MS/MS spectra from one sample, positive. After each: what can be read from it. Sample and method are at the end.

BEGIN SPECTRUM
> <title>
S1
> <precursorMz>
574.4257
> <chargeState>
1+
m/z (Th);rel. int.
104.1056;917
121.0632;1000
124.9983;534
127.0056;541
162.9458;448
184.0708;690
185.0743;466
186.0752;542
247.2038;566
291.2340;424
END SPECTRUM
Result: Unassigned. Elutes at 533 s. Energy setting: 43.

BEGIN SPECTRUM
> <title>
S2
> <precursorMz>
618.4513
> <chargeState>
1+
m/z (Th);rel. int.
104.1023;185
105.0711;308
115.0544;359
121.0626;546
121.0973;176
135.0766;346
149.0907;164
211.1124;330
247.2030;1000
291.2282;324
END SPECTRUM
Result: By mass alone: 149.0907 C5H13N2O3+. Elutes at 535 s. Energy setting: 47.

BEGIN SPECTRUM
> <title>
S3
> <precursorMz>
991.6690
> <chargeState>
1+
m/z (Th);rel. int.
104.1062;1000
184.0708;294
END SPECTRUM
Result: A weak lead: LPC 16:0, C24H50NO7P, [2M+H]+. Another ion of the same compound would help confirm this. (p = 0.55). Elutes at 537 s. Energy setting: 77.

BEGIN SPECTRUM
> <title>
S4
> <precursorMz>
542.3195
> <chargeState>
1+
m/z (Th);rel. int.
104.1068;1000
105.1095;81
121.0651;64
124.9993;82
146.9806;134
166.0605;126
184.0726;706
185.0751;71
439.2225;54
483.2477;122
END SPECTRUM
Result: Precursor loses C3H9N to 483.2477. Likely the lipid LPC 18:2 (C26H50NO7P, [M+Na]+). (p = 0.78). Elutes at 541 s. Energy setting: 41.

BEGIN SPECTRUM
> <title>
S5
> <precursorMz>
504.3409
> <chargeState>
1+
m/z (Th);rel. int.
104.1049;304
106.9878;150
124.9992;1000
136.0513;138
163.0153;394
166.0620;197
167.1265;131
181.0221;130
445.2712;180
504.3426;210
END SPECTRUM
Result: A weak lead: LPC 18:1, C26H52NO7P, [M+H-H2O]+. Another ion of the same compound would help confirm this. (p = 0.62). Elutes at 546 s. Energy setting: 38.

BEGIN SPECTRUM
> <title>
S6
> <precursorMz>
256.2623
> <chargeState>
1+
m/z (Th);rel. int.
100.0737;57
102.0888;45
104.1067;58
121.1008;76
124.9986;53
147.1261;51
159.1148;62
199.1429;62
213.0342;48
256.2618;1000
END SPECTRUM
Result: Ion formula probably C16H34NO+. May be an in-source fragment. Elutes at 551 s. Energy setting: 18.

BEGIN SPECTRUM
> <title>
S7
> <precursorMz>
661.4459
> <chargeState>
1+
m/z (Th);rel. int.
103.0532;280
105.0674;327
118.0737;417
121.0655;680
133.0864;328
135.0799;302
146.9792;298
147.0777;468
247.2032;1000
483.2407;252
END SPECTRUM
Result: By mass alone: 135.0799 C9H11O+, 103.0532 C8H7+. Elutes at 551 s. Energy setting: 50.

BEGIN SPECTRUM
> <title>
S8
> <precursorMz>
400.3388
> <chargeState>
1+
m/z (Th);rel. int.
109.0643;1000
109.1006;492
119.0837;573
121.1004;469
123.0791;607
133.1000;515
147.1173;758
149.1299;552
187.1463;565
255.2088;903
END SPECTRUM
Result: Ion formula probably C23H46NO4+. A better scan would help confirm this. (p = 0.82). Elutes at 551 s. Energy setting: 30.

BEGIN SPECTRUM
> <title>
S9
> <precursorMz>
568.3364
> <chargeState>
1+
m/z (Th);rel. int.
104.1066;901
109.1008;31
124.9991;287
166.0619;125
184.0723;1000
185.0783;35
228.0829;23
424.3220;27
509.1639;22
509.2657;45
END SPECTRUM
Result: Likely formula C30H50NO7P ([M+H]+, ion C30H51NO7P+). Class: Glycerophospholipids. (p = 0.83). Elutes at 554 s. Energy setting: 43.

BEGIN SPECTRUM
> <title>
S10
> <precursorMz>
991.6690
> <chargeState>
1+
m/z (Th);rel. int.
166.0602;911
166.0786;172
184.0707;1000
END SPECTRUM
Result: Ion formula probably C48H101N2O14P2+. Another ion of the same compound would help confirm this. Elutes at 557 s. Energy setting: 77.

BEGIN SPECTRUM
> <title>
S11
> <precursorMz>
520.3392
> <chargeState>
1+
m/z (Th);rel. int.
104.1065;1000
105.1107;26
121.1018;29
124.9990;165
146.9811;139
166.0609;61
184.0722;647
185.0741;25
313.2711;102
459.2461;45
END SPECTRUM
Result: Likely formula C26H50NO7P ([M+H]+, ion C26H51NO7P+). Class: Glycerophospholipids. (p = 0.93). Elutes at 557 s. Energy setting: 39.

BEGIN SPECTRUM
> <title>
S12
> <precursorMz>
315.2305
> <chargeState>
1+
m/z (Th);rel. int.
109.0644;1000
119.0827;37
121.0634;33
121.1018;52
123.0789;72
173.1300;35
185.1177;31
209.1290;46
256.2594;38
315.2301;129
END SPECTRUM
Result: [M+H]+ of C21H30O2; a weak lead is progesterone, CC(=O)C1CCC2C3CCC4=CC(=O)CCC4(C)C3CCC12C or something close to it. Class: Steroids and steroid derivatives. A better scan would help confirm this. (p = 0.67). Elutes at 557 s. Energy setting: 23.
Candidates for C21H30O2 [M+H]+, with the chance of each: 0.47 progesterone, CC(=O)C1CCC2C3CCC4=CC(=O)CCC4(C)C3CCC12C; 0.14 CC(=O)C1CCC2C1CCC1(C)C2CCC2=CC(=O)CCC21C; 0.09 C=C1CCC(O)CC1=CC=C1CCCC2(C)C(C(C)=O)CCC12; 0.05 CC(C)C12CCC3C(CCC4=CC(=O)CCC43C)C1CCC2=O; 0.03 CC(=O)C1CCC2C3CCC4=CCC(=O)CC4(C)C3CCC12C; 0.22 something else

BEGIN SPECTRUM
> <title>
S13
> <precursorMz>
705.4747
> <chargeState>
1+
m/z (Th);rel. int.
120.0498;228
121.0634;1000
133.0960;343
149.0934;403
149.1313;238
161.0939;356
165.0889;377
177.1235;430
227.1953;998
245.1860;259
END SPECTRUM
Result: By mass alone: 149.1313 C11H17+, 133.0960 C5H13N2O2+. Elutes at 558 s. Energy setting: 54.

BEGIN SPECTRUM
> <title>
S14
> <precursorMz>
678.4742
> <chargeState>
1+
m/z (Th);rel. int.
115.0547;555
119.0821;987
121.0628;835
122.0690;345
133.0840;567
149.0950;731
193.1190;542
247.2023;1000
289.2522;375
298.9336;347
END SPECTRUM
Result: Unassigned. Elutes at 560 s. Energy setting: 52.

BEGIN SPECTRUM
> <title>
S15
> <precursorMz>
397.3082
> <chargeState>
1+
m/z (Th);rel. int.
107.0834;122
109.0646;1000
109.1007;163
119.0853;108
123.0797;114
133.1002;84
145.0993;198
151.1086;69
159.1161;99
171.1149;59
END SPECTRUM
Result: Ion formula probably C27H41O2+. Class: Steroids and steroid derivatives. (p = 0.71). Elutes at 560 s. Energy setting: 29.
Candidates, with the chance of each: 0.07 CC(C)=CC(=O)CC(C)C1CCC2C3CCC4=CC(=O)CCC4(C)C3CCC12C as [M+H]+ (in silico); 0.06 C=C(C)C(=O)CCC(C)C1CCC2C3CCC4=CC(=O)CCC4(C)C3CCC12C as [M+H]+ (in silico); 0.06 Delta4-dafachronate, CC(CCCC(C)C1CCC2C3CCC4=CC(=O)CCC4(C)C3CCC12C)C(=O)O as [M+H-H2O]+; 0.81 something else

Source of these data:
Source: Homo sapiens
MS platform: Agilent 6550 QTOF
Method: RPLC positive mode
Clinical group: unexplained infertility
Material: follicular fluid
Sample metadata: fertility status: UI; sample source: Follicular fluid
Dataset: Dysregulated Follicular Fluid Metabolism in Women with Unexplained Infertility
